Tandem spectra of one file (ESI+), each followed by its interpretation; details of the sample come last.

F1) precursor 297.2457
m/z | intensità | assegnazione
55.0540 | 11 | C4H7+
67.0541 | 32 | C5H7+
71.0514 | 7 | 
79.0546 | 39 | C6H7+
81.0701 | 51 | C6H9+
85.0645 | 7 | C5H9O+
91.0535 | 54 | C7H7+
93.0693 | 32 | C7H9+
95.0852 | 63 | C7H11+
97.0638 | 7 | C6H9O+
97.1008 | 6 | C7H13+
99.0804 | 24 | C6H11O+
105.0469 | 7 | 
105.0700 | 46 | C8H9+
106.0733 | 6 | 
107.0851 | 47 | C8H11+
109.1013 | 36 | C8H13+
111.0799 | 14 | C7H11O+
119.0852 | 34 | C9H11+
121.1012 | 45 | C9H13+
123.1173 | 9 | C9H15+
125.0961 | 10 | C8H13O+
131.0837 | 5 | 
133.1012 | 48 | C10H13+
134.1052 | 11 | 
135.1157 | 24 | C10H15+
145.1006 | 11 | C11H13+
147.1166 | 42 | C11H15+
149.1325 | 19 | C11H17+
161.1321 | 12 | C12H17+
163.1504 | 6 | 
173.1336 | 12 | 
187.1472 | 7 | 
189.1636 | 100 | 
190.1664 | 9 | 
229.1937 | 6 | C17H25+ (loss of CH8O3)
Identity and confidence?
Composition C18H33O3+; not identified further. Confidence 1.00. Retention 455 s.

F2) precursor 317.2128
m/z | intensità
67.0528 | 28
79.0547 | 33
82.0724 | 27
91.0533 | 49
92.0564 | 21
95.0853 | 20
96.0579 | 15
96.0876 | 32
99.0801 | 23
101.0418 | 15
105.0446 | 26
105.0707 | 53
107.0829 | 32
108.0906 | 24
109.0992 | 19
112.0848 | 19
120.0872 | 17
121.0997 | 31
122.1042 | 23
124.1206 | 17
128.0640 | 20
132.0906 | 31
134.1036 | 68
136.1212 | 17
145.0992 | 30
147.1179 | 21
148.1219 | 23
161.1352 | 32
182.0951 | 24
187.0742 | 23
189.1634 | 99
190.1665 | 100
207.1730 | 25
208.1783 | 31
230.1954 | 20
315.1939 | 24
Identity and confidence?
Composition C18H30NaO3+; not identified further. This ion alone may not settle the call. Retention 470 s.

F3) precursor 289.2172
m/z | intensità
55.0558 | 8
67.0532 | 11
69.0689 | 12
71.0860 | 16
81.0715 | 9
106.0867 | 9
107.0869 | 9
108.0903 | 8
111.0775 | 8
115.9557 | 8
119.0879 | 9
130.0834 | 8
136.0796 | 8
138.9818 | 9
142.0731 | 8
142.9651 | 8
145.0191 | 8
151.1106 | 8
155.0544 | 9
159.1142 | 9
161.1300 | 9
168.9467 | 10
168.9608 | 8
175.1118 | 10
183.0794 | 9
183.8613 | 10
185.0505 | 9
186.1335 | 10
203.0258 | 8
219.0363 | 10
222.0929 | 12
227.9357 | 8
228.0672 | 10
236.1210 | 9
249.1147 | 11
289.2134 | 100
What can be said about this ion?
Ion formula probably C19H29O2+. This scan alone may not settle the call. Retention 507 s.

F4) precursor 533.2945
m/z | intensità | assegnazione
135.0463 | 2 | 
161.0563 | 1 | 
163.0360 | 1 | 
189.1635 | 1 | 
205.0887 | 1 | 
231.0814 | 1 | 
237.0848 | 1 | 
251.1040 | 1 | 
277.0843 | 2 | 
279.1024 | 3 | C18H15O3+
280.1072 | 1 | 
287.1995 | 2 | 
289.0914 | 1 | 
293.0814 | 1 | 
294.1355 | 1 | 
295.0934 | 1 | 
307.0970 | 19 | C19H15O4+
308.1015 | 5 | 
309.1059 | 2 | 
311.0921 | 1 | 
325.1067 | 49 | C19H17O5+
326.1107 | 12 | 
327.1131 | 2 | 
337.1085 | 1 | 
421.1831 | 1 | 
440.2369 | 1 | 
466.1849 | 1 | 
503.2827 | 2 | 
513.2787 | 1 | 
515.2737 | 2 | 
531.2986 | 3 | 
533.2885 | 100 | C33H41O6+ precursor
Identity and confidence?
Ion formula probably C33H41O6+. Confidence 0.81. Retention 489 s.

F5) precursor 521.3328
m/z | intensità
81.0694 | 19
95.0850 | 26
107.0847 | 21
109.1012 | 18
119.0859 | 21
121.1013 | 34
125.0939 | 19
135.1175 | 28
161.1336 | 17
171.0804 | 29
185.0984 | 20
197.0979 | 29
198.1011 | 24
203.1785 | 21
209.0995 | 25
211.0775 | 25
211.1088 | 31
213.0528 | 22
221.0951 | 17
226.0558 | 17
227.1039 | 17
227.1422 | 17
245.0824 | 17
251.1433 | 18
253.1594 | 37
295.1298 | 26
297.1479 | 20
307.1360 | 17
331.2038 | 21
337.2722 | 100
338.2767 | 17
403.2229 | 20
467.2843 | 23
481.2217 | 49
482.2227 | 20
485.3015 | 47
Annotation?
Fragments with one fitting formula: 135.1175 C10H15+, 121.1013 C9H13+, 119.0859 C9H11+, 109.1012 C8H13+, 107.0847 C8H11+, 95.0850 C7H11+, 81.0694 C6H9+. Retention 516 s.

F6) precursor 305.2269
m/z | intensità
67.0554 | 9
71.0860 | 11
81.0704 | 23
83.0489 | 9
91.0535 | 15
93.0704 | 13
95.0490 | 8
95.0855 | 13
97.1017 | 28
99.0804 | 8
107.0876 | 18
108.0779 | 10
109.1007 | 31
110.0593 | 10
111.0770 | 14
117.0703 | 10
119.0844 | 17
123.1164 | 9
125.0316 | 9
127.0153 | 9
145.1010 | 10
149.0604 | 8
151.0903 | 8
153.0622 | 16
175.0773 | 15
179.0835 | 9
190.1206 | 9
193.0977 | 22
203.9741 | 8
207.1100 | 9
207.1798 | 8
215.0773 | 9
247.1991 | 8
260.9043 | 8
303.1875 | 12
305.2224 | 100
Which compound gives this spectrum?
Fragments with one fitting formula: 145.1010 C11H13+, 123.1164 C9H15+, 117.0703 C9H9+, 109.1007 C8H13+, 97.1017 C7H13+, 95.0855 C7H11+, 93.0704 C7H9+, 91.0535 C7H7+, 81.0704 C6H9+, 71.0860 C5H11+. Often a marker: 91.0535 (benzyl or tropylium); isomers are possible. Formula candidates: C16H34O3P+ 0.40. Retention 494 s.

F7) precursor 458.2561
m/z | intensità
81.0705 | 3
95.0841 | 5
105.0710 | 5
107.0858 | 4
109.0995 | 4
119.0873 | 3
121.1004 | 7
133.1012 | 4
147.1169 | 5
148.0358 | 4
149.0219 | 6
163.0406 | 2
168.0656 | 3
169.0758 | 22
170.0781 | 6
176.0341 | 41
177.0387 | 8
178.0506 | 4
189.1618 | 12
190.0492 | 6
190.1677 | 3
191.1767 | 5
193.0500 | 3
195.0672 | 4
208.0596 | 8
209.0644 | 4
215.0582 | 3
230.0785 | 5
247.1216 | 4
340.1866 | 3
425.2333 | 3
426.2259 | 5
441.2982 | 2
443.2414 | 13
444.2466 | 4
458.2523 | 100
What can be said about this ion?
Losses from the precursor: CH4O to 426.2259. Fragments with one fitting formula: 168.0656 C8H10NO3+, 147.1169 C11H15+, 133.1012 C10H13+, 121.1004 C9H13+, 107.0858 C8H11+, 81.0705 C6H9+. Retention 448 s.

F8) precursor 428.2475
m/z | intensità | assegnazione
95.0856 | 8 | C7H11+
105.0707 | 7 | C8H9+
107.0845 | 7 | C8H11+
109.1009 | 10 | C8H13+
121.1007 | 5 | C9H13+
122.0229 | 6 | C6H4NO2+
133.1016 | 6 | C10H13+
135.0442 | 11 | C8H7O2+
163.0390 | 100 | C9H7O3+
173.0591 | 9 | C11H9O2+
175.1484 | 9 | C13H19+
178.0497 | 97 | C9H8NO3+
179.0529 | 14 | 
181.0489 | 40 | C9H9O4+
187.0755 | 20 | C12H11O2+
189.1637 | 34 | C14H21+
190.1686 | 9 | 
191.1786 | 52 | C14H23+
192.1834 | 8 | 
202.0501 | 8 | C11H8NO3+
204.0298 | 11 | C10H6NO4+
216.0648 | 58 | C12H10NO3+
217.0698 | 11 | 
218.0805 | 18 | C12H12NO3+
230.0800 | 11 | C13H12NO3+
231.0846 | 6 | 
244.0988 | 6 | 
300.1601 | 5 | C18H22NO3+
353.2107 | 9 | C23H29O3+ (loss of C2H5NO2)
368.2206 | 91 | C23H30NO3+ (loss of C2H4O2)
369.2234 | 26 | 
370.2275 | 5 | 
371.2195 | 7 | C23H31O4+ (loss of C2H3NO)
410.1985 | 9 | 
413.2309 | 79 | 
428.2415 | 52 | C25H34NO5+ precursor
Annotation?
Likely Stachybomycin E, CC(=O)OC1CCC2(C)C(CCC(C)C23Cc2c(O)cc4c(c2O3)CN=C4O)C1(C)C or a close isomer (C25H33NO5, [M+H]+). Confidence 0.75. Retention 467 s.

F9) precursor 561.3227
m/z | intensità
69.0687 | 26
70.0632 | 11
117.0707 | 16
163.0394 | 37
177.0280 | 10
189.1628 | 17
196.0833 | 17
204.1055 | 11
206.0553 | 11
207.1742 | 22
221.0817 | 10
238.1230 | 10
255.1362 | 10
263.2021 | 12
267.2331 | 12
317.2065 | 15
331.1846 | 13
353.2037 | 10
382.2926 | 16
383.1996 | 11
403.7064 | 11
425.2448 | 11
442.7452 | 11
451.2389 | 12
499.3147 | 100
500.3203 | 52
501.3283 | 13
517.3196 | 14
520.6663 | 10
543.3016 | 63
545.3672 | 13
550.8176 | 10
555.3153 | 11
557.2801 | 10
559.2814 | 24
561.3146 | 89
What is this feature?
Fragments with one fitting formula: 117.0707 C9H9+, 69.0687 C5H9+. Retention 517 s.

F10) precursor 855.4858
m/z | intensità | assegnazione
178.0511 | 2 | 
181.0512 | 2 | 
191.1801 | 3 | 
368.2227 | 4 | 
371.2215 | 3 | 
413.2312 | 8 | C25H33O5+
414.2342 | 2 | 
427.2165 | 2 | 
428.2428 | 100 | C25H34NO5+
429.2461 | 23 | 
430.2497 | 5 | 
431.2433 | 6 | C25H35O6+
855.4791 | 14 | C50H67N2O10+ precursor
What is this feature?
Tentatively Stachybomycin E, CC(=O)OC1CCC2(C)C(CCC(C)C23Cc2c(O)cc4c(c2O3)CN=C4O)C1(C)C or a related isomer (C25H33NO5, [2M+H]+). This ion alone may not settle the call. Confidence 0.61. Retention 475 s.

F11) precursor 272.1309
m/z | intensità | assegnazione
91.0543 | 2 | 
117.0702 | 2 | 
128.0488 | 15 | C9H6N+
129.0445 | 12 | 
146.0578 | 3 | 
156.0444 | 100 | C10H6NO+
157.0475 | 9 | 
212.1068 | 75 | C14H14NO+ (loss of C2H4O2)
213.1101 | 13 | 
What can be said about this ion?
Likely formula C16H17NO3 ([M+H]+, ion C16H18NO3+). Confidence 0.75. Retention 449 s.

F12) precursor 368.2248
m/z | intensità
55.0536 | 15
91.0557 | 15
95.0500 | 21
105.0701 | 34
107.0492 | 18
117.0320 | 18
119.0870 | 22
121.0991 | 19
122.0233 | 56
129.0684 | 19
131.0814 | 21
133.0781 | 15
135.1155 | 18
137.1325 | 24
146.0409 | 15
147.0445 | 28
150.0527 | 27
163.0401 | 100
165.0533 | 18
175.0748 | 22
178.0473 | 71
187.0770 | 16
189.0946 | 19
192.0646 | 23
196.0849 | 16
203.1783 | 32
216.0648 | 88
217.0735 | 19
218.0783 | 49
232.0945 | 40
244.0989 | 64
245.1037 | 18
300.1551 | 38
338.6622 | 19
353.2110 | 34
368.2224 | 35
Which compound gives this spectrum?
Ion formula probably C23H30NO3+. Retention 444 s.

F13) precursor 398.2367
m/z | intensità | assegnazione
55.0539 | 5 | C4H7+
79.0550 | 4 | 
81.0701 | 6 | C6H9+
91.0528 | 4 | 
92.0608 | 3 | 
93.0712 | 4 | 
95.0844 | 3 | 
105.0694 | 7 | C8H9+
117.0688 | 9 | C9H9+
119.0590 | 2 | 
121.1008 | 3 | 
123.0555 | 6 | 
124.0392 | 100 | C6H6NO2+
125.0421 | 6 | 
131.0845 | 7 | C10H11+
135.1163 | 2 | 
145.0634 | 5 | C10H9O+
145.1030 | 3 | 
152.0515 | 3 | 
159.1207 | 3 | 
165.0892 | 3 | 
173.1316 | 3 | 
175.0503 | 12 | 
176.0560 | 5 | 
180.0251 | 3 | 
190.0495 | 3 | 
191.1779 | 6 | C14H23+
192.0265 | 3 | 
207.0761 | 12 | 
208.0788 | 4 | 
229.1983 | 3 | 
319.1411 | 2 | 
338.2139 | 5 | 
354.2369 | 3 | 
383.2173 | 2 | 
398.2323 | 65 | C24H32NO4+ precursor
What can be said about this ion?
Composition C24H32NO4+; not identified further. This scan alone may not settle the call. Confidence 0.94. Retention 489 s.

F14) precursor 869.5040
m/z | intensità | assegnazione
189.1621 | 3 | C14H21+
377.1769 | 3 | C27H23NO+•
401.2025 | 3 | C29H25N2+
411.2086 | 4 | 
412.2451 | 2 | 
413.2004 | 2 | C30H25N2+
413.2334 | 4 | C25H33O5+
424.1978 | 3 | 
468.2399 | 2 | 
482.2176 | 3 | C27H32NO7+
482.2518 | 3 | C28H36NO6+
495.3056 | 4 | 
539.2886 | 2 | C34H39N2O4+
547.2482 | 2 | C36H35O5+
565.2261 | 3 | C31H35NO9+•
616.2924 | 2 | C36H42NO8+
661.2957 | 3 | C38H45O10+
667.3226 | 2 | 
675.2970 | 2 | 
692.3343 | 3 | 
726.3466 | 2 | 
781.4203 | 3 | C50H57N2O6+ (loss of CH12O4)
805.4666 | 2 | 
823.4843 | 26 | C50H67N2O8+ (loss of CH2O2)
824.4907 | 19 | C50H68N2O8+•
825.5145 | 4 | 
833.4645 | 2 | 
838.1273 | 2 | 
838.4409 | 2 | 
842.4835 | 3 | C50H68NO10+ (loss of HCN)
851.5042 | 3 | 
852.4907 | 4 | C51H68N2O9+•
867.3885 | 5 | 
867.5120 | 4 | 
867.5851 | 3 | 
869.4937 | 100 | C51H69N2O10+ precursor
Best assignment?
Likely formula C51H68N2O10 ([M+H]+, ion C51H69N2O10+). This scan alone may not settle the call. Confidence 0.74. Retention 492 s.
Ranked candidates for C51H68N2O10 [M+H]+: CC(C)=CCCC(C)=CCCC1(C)Oc2c(c(O)cc3c2CN(CCCC(C(=O)O)N2Cc4c(cc(O)c5c4OC(C)(CCC=C(C)CCC=C(C)C)C(O)C5)C2=O)C3=O)CC1O: 0.25 | CC(C)=CCCC(C)=CCCC1(C)Oc2c(c(O)cc3c2CN(CCCC(OC=O)N2Cc4c(cc(O)c5c4OC(C)(CCC=C(C)CCC=C(C)C)C(O)C5)C2=O)C3=O)CC1O: 0.16 | something else: 0.59

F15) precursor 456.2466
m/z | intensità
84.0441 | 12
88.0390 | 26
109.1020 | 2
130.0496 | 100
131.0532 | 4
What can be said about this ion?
Formula candidates: C23H38NO6S+ 0.59. Top candidate: [M+H]+ of C23H37NO6S. If C23H38NO6S+: fragments: 130.0496 C5H8NO3+, 88.0390 C3H6NO2+, 84.0441 C4H6NO+. Retention 467 s.

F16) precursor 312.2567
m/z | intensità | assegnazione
55.0540 | 11 | C4H7+
67.0543 | 16 | C5H7+
69.0699 | 10 | C5H9+
79.0541 | 19 | C6H7+
81.0699 | 28 | C6H9+
91.0541 | 24 | C7H7+
93.0699 | 17 | C7H9+
95.0850 | 29 | C7H11+
97.1012 | 62 | C7H13+
99.0796 | 19 | C6H11O+
105.0448 | 6 | 
105.0697 | 25 | C8H9+
107.0855 | 23 | C8H11+
109.1008 | 40 | C8H13+
111.0807 | 10 | C7H11O+
119.0860 | 22 | C9H11+
121.1012 | 25 | C9H13+
123.1169 | 9 | C9H15+
125.0962 | 6 | C8H13O+
131.0846 | 6 | C10H11+
133.1009 | 35 | C10H13+
135.1167 | 16 | C10H15+
137.0955 | 11 | C9H13O+
145.1017 | 6 | C11H13+
147.1163 | 17 | C11H15+
149.1313 | 15 | C11H17+
159.1163 | 7 | C12H15+
161.1324 | 8 | C12H17+
163.1469 | 6 | C12H19+
173.1328 | 5 | 
187.1485 | 4 | 
189.1636 | 100 | 
207.1737 | 38 | C14H23O+
208.1783 | 5 | 
229.1953 | 13 | C17H25+ (loss of CH9NO3)
294.2419 | 7 | C18H32NO2+ (loss of H2O)
Which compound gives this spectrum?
Composition C18H34NO3+; not identified further. Confidence 1.00. Retention 462 s.

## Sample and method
Source: Stachybotrys
MS platform: Xevo G2 Q-Tof
Project: Stachybotrys at
